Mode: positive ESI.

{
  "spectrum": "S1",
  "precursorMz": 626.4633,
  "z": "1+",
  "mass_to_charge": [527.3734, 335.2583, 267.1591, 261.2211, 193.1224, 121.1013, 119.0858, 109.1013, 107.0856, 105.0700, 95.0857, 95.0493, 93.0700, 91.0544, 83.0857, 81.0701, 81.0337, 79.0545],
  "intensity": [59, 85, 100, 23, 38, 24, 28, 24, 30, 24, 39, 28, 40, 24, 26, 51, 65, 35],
  "annotation": ["C33H51O5+ (loss of C2H13NO3)", "C21H35O3+", "C15H23O4+", "C18H29O+", "C12H17O2+", "C9H13+", "C9H11+", "C8H13+", "C8H11+", "C8H9+", "C7H11+", "C6H7O+", "C7H9+", "C7H7+", "C6H11+", "C6H9+", "C5H5O+", "C6H7+"]
}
Tentative composition C35H64NO8+. (p = 0.57). Eluted at 14.1 min.

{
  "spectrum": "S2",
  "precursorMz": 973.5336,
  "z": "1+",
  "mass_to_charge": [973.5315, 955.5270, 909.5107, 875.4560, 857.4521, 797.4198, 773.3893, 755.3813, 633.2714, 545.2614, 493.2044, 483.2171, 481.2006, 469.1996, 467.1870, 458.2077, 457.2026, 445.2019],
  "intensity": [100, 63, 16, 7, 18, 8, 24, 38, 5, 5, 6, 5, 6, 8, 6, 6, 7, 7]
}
Neutral losses: H2O to 955.5270. Eluted at 14.3 min.

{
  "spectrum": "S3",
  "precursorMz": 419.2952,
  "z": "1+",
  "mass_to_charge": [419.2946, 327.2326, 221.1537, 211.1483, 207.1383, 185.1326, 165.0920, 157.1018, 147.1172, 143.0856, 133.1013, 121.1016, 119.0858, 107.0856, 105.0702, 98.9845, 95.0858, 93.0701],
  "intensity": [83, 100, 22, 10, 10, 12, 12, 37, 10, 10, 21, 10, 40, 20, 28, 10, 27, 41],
  "annotation": ["C29H39O2+ (precursor)", "C22H31O2+ (loss of C7H8)", "C14H21O2+ (loss of C15H18)", "C16H19+", "C13H19O2+", "C14H17+", "C10H13O2+", "C12H13+", "C11H15+", "C11H11+", "C10H13+", "C9H13+", "C9H11+", "C8H11+", "C8H9+", "", "C7H11+", "C7H9+"]
}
Tentative composition C29H39O2+. (p = 0.53). Eluted at 14.8 min.

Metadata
Species named by the depositors: Solanum lycopersicum
Instrument: Q Exactive
Study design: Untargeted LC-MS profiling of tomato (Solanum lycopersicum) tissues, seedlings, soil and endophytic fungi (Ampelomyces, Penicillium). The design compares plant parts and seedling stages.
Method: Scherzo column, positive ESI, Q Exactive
Material: soil
Extract: methanol-water (1:1)
Title: Tomato Endophyte Positive Mode
